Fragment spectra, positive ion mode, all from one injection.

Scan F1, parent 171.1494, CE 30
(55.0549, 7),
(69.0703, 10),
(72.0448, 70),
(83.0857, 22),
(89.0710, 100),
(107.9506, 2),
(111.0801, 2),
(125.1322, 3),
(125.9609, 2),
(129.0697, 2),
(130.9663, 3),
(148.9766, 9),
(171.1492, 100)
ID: Likely formula C9H18N2O ([M+H]+, ion C9H19N2O+). Estimated probability 0.90. Retention 11.7 min.
Possible structures for C9H18N2O [M+H]+ (probability): 3-Cyclohexyl-1,1-dimethylurea, CN(C)C(=O)NC1CCCCC1 0.28; something else 0.72
Annotated peaks: 171.1492 C9H19N2O+ precursor; 89.0710 C3H9N2O+; 83.0857 C6H11+; 72.0448 C3H6NO+; 69.0703 C5H9+; 55.0549 C4H7+

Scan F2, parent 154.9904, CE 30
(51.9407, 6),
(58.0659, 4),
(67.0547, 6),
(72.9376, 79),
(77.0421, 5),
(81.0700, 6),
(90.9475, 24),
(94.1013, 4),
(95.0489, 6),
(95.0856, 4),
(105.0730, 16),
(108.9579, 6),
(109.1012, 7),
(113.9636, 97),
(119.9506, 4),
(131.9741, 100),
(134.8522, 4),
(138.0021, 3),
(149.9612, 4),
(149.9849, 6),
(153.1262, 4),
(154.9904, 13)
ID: Likely inorganic or metal-containing ion. Estimated probability 0.80. Retention 11.8 min.

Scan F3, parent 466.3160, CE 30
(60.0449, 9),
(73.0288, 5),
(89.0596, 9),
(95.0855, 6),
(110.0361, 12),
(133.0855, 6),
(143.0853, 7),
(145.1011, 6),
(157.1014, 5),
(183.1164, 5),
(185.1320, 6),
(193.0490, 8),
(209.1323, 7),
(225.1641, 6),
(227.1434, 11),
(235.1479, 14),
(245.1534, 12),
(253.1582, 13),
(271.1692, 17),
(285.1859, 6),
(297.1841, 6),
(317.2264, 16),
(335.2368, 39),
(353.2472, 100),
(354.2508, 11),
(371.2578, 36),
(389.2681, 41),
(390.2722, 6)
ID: Likely formula C26H40O6 ([M+NH4]+, ion C26H44NO6+). Likely class: Steroids and steroid derivatives. Estimated probability 0.85. Retention 11.8 min.
Possible structures for C26H40O6 [M+NH4]+ (probability): CC(=O)OC1CC2CC(O)CCC2(C)C2CC(=O)C3(C)C(C(C)CCC(=O)O)CCC3C12 0.08; CC(=O)OC1CC2C(C(=O)CC3CC(O)CCC32C)C2CCC(C(C)CCC(=O)O)C12C (in silico) 0.03; something else 0.89
Annotated peaks: 389.2681 C24H37O4+; 371.2578 C24H35O3+; 353.2472 C24H33O2+; 335.2368 C24H31O+; 317.2264 C24H29+; 253.1582 C18H21O+; 245.1534 C16H21O2+; 235.1479 C18H19+; 227.1434 C16H19O+; 225.1641 C17H21+; 209.1323 C16H17+; 193.0490 C10H9O4+; 185.1320 C14H17+; 183.1164 C14H15+; 157.1014 C12H13+; 145.1011 C11H13+; 143.0853 C11H11+; 110.0361 C6H6O2+•; 95.0855 C7H11+; 73.0288 C3H5O2+

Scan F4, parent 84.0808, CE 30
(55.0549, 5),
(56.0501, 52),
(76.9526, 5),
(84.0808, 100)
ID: Likely formula C5H9N ([M+H]+, ion C5H10N+). Estimated probability 0.82. Retention 12.0 min.
Possible structures for C5H9N [M+H]+ (probability): Pentanenitrile, CCCCC#N 0.37; 2-Methylbutyronitrile, CCC(C)C#N 0.09; 2-ethyl-3-methyl-2H-azirine, CCC1N=C1C 0.07; something else 0.47
Annotated peaks: 84.0808 C5H10N+ precursor; 56.0501 C3H6N+; 55.0549 C4H7+

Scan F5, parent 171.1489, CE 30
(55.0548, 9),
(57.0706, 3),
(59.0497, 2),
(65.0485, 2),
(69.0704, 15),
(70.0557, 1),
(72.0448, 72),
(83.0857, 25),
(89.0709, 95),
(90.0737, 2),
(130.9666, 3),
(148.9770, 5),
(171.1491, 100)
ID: Likely formula C9H18N2O ([M+H]+, ion C9H19N2O+). Estimated probability 0.89. Retention 12.0 min.
Possible structures for C9H18N2O [M+H]+ (probability): 3-Cyclohexyl-1,1-dimethylurea, CN(C)C(=O)NC1CCCCC1 0.28; something else 0.72
Annotated peaks: 171.1491 C9H19N2O+ precursor; 89.0709 C3H9N2O+; 83.0857 C6H11+; 72.0448 C3H6NO+; 69.0704 C5H9+; 55.0548 C4H7+

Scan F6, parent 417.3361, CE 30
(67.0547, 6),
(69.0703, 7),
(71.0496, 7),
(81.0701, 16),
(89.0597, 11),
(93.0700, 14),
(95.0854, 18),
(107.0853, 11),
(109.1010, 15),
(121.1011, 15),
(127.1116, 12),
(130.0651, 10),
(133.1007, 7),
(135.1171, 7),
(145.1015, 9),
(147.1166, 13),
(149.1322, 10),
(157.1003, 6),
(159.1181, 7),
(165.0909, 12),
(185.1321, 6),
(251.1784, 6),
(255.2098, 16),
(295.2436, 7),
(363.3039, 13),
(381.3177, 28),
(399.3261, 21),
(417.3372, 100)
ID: Composition C27H45O3+; not identified further. Likely class: Steroids and steroid derivatives. Estimated probability 1.00. Retention 12.2 min.
Possible structures for C27H44O3 [M+H]+ (probability): Secalciferol, C=C1CCC(O)CC1=CC=C1CCCC2(C)C1CCC2C(C)CCC(O)C(C)(C)O 0.19; CC(C)C(=O)CCC(C)C1C(O)CC2C3CC=C4CC(O)CCC4(C)C3CCC21C 0.06; CC(CCC(O)C(C)(C)O)C1CCC2C3=CC=C4CC(O)CCC4(C)C3CCC21C 0.04; 20S,23-dihydroxycholecalciferol, C=C1CCC(O)CC1=CC=C1CCCC2(C)C1CCC2C(C)(O)CC(O)CC(C)C 0.04; something else 0.67
Annotated peaks: 417.3372 C27H45O3+ precursor; 399.3261 C27H43O2+; 363.3039 C27H39+; 255.2098 C19H27+; 185.1321 C14H17+; 165.0909 C10H13O2+; 157.1003 C12H13+; 149.1322 C11H17+; 147.1166 C11H15+; 145.1015 C11H13+; 135.1171 C10H15+; 127.1116 C8H15O+; 121.1011 C9H13+; 109.1010 C8H13+; 107.0853 C8H11+; 95.0854 C7H11+; 93.0700 C7H9+; 81.0701 C6H9+; 71.0496 C4H7O+; 69.0703 C5H9+; 67.0547 C5H7+

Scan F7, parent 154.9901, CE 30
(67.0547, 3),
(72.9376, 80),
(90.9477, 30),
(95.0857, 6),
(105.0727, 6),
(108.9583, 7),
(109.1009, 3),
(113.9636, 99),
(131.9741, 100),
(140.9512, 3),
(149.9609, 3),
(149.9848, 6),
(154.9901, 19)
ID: Likely inorganic or metal-containing ion. Estimated probability 0.80. Retention 12.4 min.

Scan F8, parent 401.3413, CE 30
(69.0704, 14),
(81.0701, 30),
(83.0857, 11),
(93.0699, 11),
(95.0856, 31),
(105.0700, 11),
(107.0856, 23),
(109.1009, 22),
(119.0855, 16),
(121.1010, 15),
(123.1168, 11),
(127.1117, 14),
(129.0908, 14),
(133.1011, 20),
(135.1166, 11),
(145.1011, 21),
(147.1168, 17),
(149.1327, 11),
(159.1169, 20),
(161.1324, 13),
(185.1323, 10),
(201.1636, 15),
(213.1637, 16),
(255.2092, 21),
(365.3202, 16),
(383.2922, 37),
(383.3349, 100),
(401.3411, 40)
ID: Composition C27H45O2+; not identified further. Likely class: Steroids and steroid derivatives. Estimated probability 0.97. Retention 12.5 min.
Possible structures for C27H44O2 [M+H]+ (probability): cholesta-5,7-dien-3beta,25-diol, CC(CCCC(C)(C)O)C1CCC2C3=CC=C4CC(O)CCC4(C)C3CCC21C 0.07; 25-epoxycholesterol, CC(CCC1OC1(C)C)C1CCC2C3CC=C4CC(O)CCC4(C)C3CCC12C 0.05; cholesta-5,7-dien-3beta,24S-diol, CC(C)C(O)CCC(C)C1CCC2C3=CC=C4CC(O)CCC4(C)C3CCC21C 0.05; cholesta-5,24Z-dien-3beta,27-diol, CC(=CCCC(C)C1CCC2C3CC=C4CC(O)CCC4(C)C3CCC12C)CO 0.04; something else 0.79
Annotated peaks: 401.3411 C27H45O2+ precursor; 365.3202 C27H41+; 213.1637 C16H21+; 201.1636 C15H21+; 185.1323 C14H17+; 161.1324 C12H17+; 159.1169 C12H15+; 149.1327 C11H17+; 147.1168 C11H15+; 145.1011 C11H13+; 135.1166 C10H15+; 129.0908 C7H13O2+; 127.1117 C8H15O+; 123.1168 C9H15+; 121.1010 C9H13+; 119.0855 C9H11+; 109.1009 C8H13+; 107.0856 C8H11+; 105.0700 C8H9+; 95.0856 C7H11+; 93.0699 C7H9+; 83.0857 C6H11+; 81.0701 C6H9+; 69.0704 C5H9+

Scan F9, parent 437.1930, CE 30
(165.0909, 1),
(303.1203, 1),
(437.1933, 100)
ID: Ion formula probably C24H30NaO6+. This scan alone may not settle the call. Estimated probability 0.84. Retention 12.5 min.
Possible structures for C24H30O6 [M+Na]+ (probability): Dimethyldibenzylidene sorbitol, Cc1ccc(C2OC3COC(c4ccc(C)c(C)c4)OC3C(C(O)CO)O2)cc1C 0.18; CCc1ccc(C2OC3COC(c4ccc(CC)cc4)OC3C(C(O)CO)O2)cc1 0.04; something else 0.78
Annotated peaks: 437.1933 C24H30NaO6+ precursor; 303.1203 C15H20NaO5+; 165.0909 C10H13O2+

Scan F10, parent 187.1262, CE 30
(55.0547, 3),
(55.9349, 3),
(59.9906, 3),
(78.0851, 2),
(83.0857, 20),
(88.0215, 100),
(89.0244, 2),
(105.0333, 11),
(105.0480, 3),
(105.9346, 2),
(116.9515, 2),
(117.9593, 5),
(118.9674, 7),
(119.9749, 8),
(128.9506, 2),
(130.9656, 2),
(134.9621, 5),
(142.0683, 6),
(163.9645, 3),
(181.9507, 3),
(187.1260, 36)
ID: Likely 3-cyclohexyl-1,1-dimethylthiourea, CN(C)C(=S)NC1CCCCC1 (C9H18N2S, [M+H]+). Estimated probability 0.72. Retention 12.5 min.
Possible structures for C9H18N2S [M+H]+ (probability): 3-cyclohexyl-1,1-dimethylthiourea, CN(C)C(=S)NC1CCCCC1 0.72; something else 0.28
Annotated peaks: 187.1260 C9H19N2S+ precursor; 142.0683 C7H12NS+; 88.0215 C3H6NS+; 83.0857 C6H11+ (piece *C1CCCCC1)

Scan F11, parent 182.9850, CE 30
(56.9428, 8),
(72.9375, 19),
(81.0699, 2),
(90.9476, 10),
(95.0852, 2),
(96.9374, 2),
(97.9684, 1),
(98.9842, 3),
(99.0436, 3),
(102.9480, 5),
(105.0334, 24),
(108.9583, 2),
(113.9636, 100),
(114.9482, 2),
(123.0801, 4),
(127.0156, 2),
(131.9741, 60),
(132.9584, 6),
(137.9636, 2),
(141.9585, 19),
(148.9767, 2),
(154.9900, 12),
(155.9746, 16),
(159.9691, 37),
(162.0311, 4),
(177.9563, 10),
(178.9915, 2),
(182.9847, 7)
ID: Likely inorganic or metal-containing ion. Estimated probability 0.80. Retention 12.5 min.

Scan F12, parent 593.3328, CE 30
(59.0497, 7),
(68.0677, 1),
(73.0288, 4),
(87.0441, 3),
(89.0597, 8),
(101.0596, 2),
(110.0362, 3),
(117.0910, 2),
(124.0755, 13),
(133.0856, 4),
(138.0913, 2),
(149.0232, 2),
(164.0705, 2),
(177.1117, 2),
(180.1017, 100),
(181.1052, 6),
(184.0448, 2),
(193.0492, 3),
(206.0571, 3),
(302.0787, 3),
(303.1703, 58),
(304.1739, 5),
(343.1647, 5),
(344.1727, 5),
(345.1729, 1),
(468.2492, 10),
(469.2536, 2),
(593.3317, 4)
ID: [M+H]+ of C33H44N4O6; best candidate, uncertain: Urobilinogen, CCC1=C(C)C(Cc2[nH]c(Cc3[nH]c(CC4NC(=O)C(C)=C4CC)c(C)c3CCC(=O)O)c(CCC(=O)O)c2C)NC1=O. Estimated probability 0.68. Retention 12.6 min.
Possible structures for C33H44N4O6 [M+H]+ (probability): Urobilinogen, CCC1=C(C)C(Cc2[nH]c(Cc3[nH]c(CC4NC(=O)C(C)=C4CC)c(C)c3CCC(=O)O)c(CCC(=O)O)c2C)NC1=O 0.68; CCC1=C(C)C(Cc2[nH]c(Cc3[nH]c(CC4NC(=O)C(CC)=C4C)c(C)c3CCC(=O)O)c(CCC(=O)O)c2C)NC1=O 0.06; something else 0.26
Annotated peaks: 593.3317 C33H45N4O6+ precursor; 468.2492 C26H34N3O5+; 343.1647 C19H23N2O4+; 303.1703 C17H23N2O3+; 180.1017 C10H14NO2+; 124.0755 C7H10NO+; 59.0497 C3H7O+

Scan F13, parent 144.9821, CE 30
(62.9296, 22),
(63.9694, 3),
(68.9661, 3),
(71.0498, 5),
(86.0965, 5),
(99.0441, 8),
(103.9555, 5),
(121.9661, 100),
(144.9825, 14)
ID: Likely inorganic or metal-containing ion. Estimated probability 0.80. Retention 12.6 min.

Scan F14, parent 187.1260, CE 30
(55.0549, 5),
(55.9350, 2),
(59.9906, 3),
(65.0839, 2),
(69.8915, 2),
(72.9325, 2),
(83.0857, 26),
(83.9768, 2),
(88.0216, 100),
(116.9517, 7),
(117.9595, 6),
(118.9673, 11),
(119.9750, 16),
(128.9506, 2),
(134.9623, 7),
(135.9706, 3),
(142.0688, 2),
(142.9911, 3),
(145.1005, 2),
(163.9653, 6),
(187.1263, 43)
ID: Likely 3-cyclohexyl-1,1-dimethylthiourea, CN(C)C(=S)NC1CCCCC1 (C9H18N2S, [M+H]+). Estimated probability 0.73. Retention 12.8 min.
Possible structures for C9H18N2S [M+H]+ (probability): 3-cyclohexyl-1,1-dimethylthiourea, CN(C)C(=S)NC1CCCCC1 0.73; something else 0.27
Annotated peaks: 187.1263 C9H19N2S+ precursor; 88.0216 C3H6NS+; 83.0857 C6H11+ (piece *C1CCCCC1); 55.0549 C4H7+

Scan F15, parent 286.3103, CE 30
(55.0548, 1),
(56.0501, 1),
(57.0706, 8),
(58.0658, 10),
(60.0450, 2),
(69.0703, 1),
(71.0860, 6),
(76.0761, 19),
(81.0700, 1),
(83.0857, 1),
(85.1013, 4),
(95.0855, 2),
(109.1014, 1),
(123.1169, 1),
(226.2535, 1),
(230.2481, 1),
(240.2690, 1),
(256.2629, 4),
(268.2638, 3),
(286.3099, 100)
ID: Likely formula C18H39NO ([M+H]+, ion C18H40NO+). Estimated probability 0.83. Retention 12.8 min.
Annotated peaks: 286.3099 C18H40NO+ precursor; 256.2629 C16H34NO+; 240.2690 C16H34N+; 95.0855 C7H11+; 85.1013 C6H13+; 83.0857 C6H11+; 76.0761 C3H10NO+; 71.0860 C5H11+; 69.0703 C5H9+; 60.0450 C2H6NO+; 58.0658 C3H8N+; 57.0706 C4H9+; 56.0501 C3H6N+

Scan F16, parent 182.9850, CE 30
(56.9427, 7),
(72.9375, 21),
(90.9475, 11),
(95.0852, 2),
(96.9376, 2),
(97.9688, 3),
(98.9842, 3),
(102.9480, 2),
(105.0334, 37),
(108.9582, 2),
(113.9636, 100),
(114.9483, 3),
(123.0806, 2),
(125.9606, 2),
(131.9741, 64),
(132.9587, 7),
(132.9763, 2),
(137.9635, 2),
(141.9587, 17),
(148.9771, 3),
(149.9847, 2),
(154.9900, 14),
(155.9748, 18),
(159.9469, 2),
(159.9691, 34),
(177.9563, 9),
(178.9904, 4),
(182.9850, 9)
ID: Likely inorganic or metal-containing ion. Estimated probability 0.80. Retention 12.8 min.

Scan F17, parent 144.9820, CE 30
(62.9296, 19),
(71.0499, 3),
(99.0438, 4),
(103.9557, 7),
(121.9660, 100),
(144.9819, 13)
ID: Likely inorganic or metal-containing ion. Estimated probability 0.80. Retention 12.8 min.

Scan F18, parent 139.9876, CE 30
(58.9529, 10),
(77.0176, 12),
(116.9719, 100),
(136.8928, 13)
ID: Likely inorganic or metal-containing ion. Estimated probability 0.65. Retention 12.9 min.

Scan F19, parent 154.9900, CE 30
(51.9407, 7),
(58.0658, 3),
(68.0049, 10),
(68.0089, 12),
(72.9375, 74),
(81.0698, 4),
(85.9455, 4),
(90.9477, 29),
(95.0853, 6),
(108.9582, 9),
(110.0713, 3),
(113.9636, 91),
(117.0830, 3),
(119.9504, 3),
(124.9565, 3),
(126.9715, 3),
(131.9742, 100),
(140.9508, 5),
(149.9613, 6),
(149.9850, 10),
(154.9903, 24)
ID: Likely inorganic or metal-containing ion. Estimated probability 0.80. Retention 12.9 min.

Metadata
Mass spectrometer: Thermo Scientific Q Exactive Plus
Accession: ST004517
